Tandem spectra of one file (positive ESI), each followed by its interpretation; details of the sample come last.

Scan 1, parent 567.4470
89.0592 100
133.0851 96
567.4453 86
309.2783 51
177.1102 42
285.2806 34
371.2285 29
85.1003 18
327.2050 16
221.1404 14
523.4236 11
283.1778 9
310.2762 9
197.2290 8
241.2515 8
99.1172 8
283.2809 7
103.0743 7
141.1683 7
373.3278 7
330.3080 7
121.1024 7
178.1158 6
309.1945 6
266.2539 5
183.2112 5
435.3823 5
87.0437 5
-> Likely formula C30H62O9 ([M+H]+, ion C30H63O9+). A better scan would help confirm this. Confidence 0.77. It comes off at 7.1 min.
Ranked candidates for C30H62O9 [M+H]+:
- CCCCCCCCCCCCCCOCCOCCOCCOCCOCCOCCOCCOCCO (0.32)
- not listed (0.68)
Peak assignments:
- m/z 85.1003 C6H13+
- m/z 87.0437 C4H7O2+
- m/z 89.0592 C4H9O2+
- m/z 99.1172 C7H15+
- m/z 103.0743 C5H11O2+
- m/z 133.0851 C6H13O3+
- m/z 183.2112 C13H27+
- m/z 241.2515 C16H33O+
- m/z 309.2783 C20H37O2+
- m/z 371.2285 C16H35O9+
- m/z 435.3823 C28H51O3+
- m/z 567.4453 C30H63O9+ precursor

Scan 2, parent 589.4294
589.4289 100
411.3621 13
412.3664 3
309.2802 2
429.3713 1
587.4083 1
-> Best ion formula, uncertain: C30H62NaO9+. This ion alone may not settle the call. It comes off at 7.1 min.

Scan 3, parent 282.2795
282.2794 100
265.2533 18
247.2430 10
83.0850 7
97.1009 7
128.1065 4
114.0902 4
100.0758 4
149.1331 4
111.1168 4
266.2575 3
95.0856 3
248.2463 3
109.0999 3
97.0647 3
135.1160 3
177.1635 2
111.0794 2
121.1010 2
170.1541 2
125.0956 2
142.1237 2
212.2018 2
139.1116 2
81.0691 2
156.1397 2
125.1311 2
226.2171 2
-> A weak lead: FA 18:1 amide, C18H35NO, [M+H]+. Confidence 0.52. It comes off at 7.1 min.
Peak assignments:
- m/z 81.0691 C6H9+
- m/z 83.0850 C6H11+
- m/z 95.0856 C7H11+
- m/z 97.0647 C6H9O+
- m/z 97.1009 C7H13+
- m/z 100.0758 C5H10NO+
- m/z 111.0794 C7H11O+
- m/z 111.1168 C8H15+
- m/z 114.0902 C6H12NO+
- m/z 121.1010 C9H13+
- m/z 125.0956 C8H13O+
- m/z 128.1065 C7H14NO+
- m/z 135.1160 C10H15+
- m/z 139.1116 C9H15O+
- m/z 149.1331 C11H17+
- m/z 170.1541 C10H20NO+
- m/z 226.2171 C14H28NO+ loss of C4H8
- m/z 265.2533 C18H33O+ loss of NH3
- m/z 282.2794 C18H36NO+ precursor

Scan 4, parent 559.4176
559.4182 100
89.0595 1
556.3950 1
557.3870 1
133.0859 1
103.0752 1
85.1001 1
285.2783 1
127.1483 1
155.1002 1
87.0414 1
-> Likely formula C29H60O8 ([M+Na]+, ion C29H60NaO8+). A better scan would help confirm this. Confidence 0.71. It comes off at 7.2 min.
Ranked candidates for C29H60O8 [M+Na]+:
- CCCCCCCCCCCCCCCOCCOCCOCCOCCOCCOCCOCCO (0.08)
- CCCCCCCCCCCCOCCOCCOCCOCCOCCCCCOCCOCCO (0.06)
- not listed (0.86)
Peak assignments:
- m/z 85.1001 C6H13+
- m/z 103.0752 C5H11O2+
- m/z 127.1483 C9H19+
- m/z 285.2783 C18H37O2+
- m/z 559.4182 C29H60NaO8+ precursor

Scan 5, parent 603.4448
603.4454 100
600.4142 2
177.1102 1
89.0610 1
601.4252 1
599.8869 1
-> Best ion formula, uncertain: C31H64NaO9+. This ion alone may not settle the call. It comes off at 7.2 min.

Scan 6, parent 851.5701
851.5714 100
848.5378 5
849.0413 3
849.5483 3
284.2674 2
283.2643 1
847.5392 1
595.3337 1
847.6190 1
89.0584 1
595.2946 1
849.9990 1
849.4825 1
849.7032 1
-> Best ion formula, uncertain: C42H84NaO15+. This ion alone may not settle the call. It comes off at 7.3 min.

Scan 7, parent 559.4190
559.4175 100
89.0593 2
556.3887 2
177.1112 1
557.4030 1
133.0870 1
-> Best ion formula, uncertain: C29H60NaO8+. A better scan would help confirm this. It comes off at 7.2 min.

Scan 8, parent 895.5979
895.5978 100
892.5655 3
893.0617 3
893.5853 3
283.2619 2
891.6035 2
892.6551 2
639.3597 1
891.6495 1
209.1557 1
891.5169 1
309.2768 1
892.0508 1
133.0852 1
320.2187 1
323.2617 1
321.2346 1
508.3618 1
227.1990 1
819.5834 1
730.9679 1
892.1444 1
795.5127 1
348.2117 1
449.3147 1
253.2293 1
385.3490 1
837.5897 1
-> Best ion formula, uncertain: C44H88NaO16+. This ion alone may not settle the call. It comes off at 7.2 min.
